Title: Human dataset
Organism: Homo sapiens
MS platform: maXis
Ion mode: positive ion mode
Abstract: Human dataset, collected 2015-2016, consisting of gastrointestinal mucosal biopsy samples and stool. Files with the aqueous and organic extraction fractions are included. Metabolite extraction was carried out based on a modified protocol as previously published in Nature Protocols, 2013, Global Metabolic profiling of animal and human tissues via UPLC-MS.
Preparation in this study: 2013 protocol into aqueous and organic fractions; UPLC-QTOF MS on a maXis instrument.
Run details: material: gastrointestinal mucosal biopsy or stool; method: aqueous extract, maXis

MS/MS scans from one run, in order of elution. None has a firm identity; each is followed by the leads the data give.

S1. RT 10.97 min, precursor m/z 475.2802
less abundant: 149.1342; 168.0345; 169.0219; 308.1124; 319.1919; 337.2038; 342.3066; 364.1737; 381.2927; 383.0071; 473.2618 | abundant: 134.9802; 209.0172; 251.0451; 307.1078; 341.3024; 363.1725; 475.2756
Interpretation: Best ion formula, uncertain: C22H45NaO7P+. This scan alone may not settle the call.

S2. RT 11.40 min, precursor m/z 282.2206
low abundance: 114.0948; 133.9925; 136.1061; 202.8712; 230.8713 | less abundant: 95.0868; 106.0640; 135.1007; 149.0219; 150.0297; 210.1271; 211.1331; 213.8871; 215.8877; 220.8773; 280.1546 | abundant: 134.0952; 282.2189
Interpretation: Best ion formula, uncertain: C20H28N+. Estimated probability 0.70.
Structure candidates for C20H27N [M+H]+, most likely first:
- DBDPA, CC(C)(C)c1ccc(Nc2ccc(C(C)(C)C)cc2)cc1: 37%
- N-phenyl-4-(2,4,4-trimethylpentan-2-yl)aniline, CC(C)(C)CC(C)(C)c1ccc(Nc2ccccc2)cc1: 19%
- something else: 44%

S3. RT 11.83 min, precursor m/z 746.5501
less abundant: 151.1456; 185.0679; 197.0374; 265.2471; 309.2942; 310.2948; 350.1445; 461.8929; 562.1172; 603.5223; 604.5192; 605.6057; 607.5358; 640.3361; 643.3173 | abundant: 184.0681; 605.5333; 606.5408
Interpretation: Neutral losses: C2H8NO4P to 605.5333. Best ion formula, uncertain: C44H77NO6P+. This scan alone may not settle the call. Much of the strong signal is not assigned to this ion.

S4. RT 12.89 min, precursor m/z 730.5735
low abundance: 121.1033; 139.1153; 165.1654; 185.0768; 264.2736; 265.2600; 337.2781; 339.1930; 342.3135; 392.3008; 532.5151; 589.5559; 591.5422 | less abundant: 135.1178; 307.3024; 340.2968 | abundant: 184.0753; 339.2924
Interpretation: Best ion formula, uncertain: C41H81NO7P+.

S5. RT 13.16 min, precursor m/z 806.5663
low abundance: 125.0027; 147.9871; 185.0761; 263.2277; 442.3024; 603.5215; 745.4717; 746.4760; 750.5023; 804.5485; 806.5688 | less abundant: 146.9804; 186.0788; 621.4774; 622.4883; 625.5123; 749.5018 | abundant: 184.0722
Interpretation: C46H81NO8P+; most likely C46H80NO8P as [M+H]+. No structure assigned. Likely class: Glycerophospholipids. Estimated probability 0.92.

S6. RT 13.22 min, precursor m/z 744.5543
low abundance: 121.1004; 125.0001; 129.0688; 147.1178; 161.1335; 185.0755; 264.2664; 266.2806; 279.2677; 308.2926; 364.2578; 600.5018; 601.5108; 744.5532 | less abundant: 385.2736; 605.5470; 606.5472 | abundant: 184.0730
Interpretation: Best ion formula, uncertain: C41H79NO8P+. Likely class: Glycerophospholipids. Estimated probability 0.88.

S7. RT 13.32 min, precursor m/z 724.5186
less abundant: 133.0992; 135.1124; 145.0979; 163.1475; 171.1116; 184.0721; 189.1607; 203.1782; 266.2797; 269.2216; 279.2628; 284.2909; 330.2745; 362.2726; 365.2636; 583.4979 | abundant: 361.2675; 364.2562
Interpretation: Neutral losses: C2H8NO4P to 583.4979. Best ion formula, uncertain: C41H75NO7P+. This scan alone may not settle the call.

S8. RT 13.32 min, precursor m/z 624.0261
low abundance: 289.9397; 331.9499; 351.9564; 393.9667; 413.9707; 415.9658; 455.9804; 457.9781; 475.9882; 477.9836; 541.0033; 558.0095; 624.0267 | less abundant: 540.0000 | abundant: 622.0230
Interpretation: Likely inorganic or metal-containing ion. This scan alone may not settle the call. Estimated probability 0.66.

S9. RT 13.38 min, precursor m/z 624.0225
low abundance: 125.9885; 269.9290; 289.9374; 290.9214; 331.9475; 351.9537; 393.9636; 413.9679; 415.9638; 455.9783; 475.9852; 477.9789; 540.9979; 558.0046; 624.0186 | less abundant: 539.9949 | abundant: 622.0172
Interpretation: Likely inorganic or metal-containing ion. This scan alone may not settle the call. Estimated probability 0.74.

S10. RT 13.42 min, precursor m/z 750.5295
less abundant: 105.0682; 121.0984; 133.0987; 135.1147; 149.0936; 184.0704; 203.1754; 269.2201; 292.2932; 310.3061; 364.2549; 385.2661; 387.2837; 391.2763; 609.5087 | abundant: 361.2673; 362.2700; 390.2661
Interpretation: Neutral losses: C2H8NO4P to 609.5087. No confident formula. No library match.

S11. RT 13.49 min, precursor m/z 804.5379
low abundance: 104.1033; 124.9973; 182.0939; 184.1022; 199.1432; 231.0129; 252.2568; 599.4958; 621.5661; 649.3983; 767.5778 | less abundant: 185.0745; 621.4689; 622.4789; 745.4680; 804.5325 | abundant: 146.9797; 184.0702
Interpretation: Neutral losses: C3H9N to 745.4680. Best ion formula, uncertain: C42H79NO11P+. Likely class: Glycerophospholipids. Estimated probability 0.79.

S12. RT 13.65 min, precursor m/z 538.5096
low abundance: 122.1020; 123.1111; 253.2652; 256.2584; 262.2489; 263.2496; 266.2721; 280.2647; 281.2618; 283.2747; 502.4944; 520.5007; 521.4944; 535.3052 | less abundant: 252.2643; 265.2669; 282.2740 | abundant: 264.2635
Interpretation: Best ion formula, uncertain: C34H66NO3+. What was isolated is the M+2 isotope of that ion.

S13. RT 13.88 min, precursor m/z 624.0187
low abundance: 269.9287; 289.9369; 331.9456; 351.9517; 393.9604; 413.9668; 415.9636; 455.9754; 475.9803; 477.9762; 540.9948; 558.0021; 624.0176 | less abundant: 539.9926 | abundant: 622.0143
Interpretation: Likely inorganic or metal-containing ion. Estimated probability 0.80.

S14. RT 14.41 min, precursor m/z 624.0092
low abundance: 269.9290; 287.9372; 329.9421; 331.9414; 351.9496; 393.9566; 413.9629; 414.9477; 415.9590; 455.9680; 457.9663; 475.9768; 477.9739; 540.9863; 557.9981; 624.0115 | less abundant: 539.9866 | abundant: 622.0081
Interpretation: Likely inorganic or metal-containing ion. Estimated probability 0.80.

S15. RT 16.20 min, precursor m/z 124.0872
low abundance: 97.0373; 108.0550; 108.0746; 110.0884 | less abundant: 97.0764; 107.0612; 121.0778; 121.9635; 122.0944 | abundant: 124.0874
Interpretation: Neutral losses: NH3 to 107.0612, HCN to 97.0764. Best ion formula, uncertain: C6H10N3+.

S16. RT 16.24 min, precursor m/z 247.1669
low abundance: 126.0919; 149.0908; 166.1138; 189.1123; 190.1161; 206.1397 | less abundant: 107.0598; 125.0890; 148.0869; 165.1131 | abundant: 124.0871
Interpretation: Best ion formula, uncertain: C12H19N6+. Estimated probability 0.74.

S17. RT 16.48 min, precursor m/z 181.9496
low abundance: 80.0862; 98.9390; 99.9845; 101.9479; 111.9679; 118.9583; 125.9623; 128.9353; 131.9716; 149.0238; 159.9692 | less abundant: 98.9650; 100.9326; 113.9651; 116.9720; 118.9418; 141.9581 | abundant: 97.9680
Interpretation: Likely inorganic or metal-containing ion. Estimated probability 0.80.

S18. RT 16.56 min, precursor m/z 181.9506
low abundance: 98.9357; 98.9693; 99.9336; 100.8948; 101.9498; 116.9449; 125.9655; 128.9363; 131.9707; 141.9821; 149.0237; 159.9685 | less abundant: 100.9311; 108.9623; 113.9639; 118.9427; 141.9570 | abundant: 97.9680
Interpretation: Likely inorganic or metal-containing ion. Estimated probability 0.80.

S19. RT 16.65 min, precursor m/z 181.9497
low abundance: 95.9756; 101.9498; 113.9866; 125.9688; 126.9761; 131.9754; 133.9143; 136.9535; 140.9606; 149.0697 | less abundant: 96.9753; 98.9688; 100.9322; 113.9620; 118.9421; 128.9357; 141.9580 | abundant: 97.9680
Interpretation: Likely inorganic or metal-containing ion. Estimated probability 0.80.

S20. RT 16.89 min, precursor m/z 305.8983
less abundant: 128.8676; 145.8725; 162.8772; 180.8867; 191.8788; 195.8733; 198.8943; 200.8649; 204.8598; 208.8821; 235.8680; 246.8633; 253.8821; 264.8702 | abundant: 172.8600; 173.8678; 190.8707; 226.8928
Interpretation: Likely inorganic or metal-containing ion. Estimated probability 0.80.

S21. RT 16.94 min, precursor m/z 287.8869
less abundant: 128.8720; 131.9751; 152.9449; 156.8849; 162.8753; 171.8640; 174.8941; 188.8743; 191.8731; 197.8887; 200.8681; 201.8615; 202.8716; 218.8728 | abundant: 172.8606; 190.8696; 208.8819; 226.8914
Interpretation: Likely inorganic or metal-containing ion. This scan alone may not settle the call. Estimated probability 0.74.
